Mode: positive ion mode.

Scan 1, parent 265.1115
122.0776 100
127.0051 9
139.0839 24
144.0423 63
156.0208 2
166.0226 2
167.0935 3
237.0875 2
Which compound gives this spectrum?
Best ion formula, uncertain: C12H17N4OS+. A better scan would help confirm this. Some main peaks are unassigned, so the spectrum may be mixed. tR 1.5 min.

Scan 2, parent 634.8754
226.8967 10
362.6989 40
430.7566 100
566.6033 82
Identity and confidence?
Reads as inorganic or metal-containing ion. tR 1.4 min.

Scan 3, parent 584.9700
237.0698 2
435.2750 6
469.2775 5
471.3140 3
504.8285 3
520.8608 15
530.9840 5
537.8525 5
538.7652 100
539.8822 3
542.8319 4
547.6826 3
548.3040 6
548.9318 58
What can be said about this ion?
Reads as inorganic or metal-containing ion. tR 2.1 min.

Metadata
Species: Thalassiosira pseudonana
Acquired on: Thermo Scientific LTQ FT Ultra
Extract: 90:10 water:acetonitrile
Method: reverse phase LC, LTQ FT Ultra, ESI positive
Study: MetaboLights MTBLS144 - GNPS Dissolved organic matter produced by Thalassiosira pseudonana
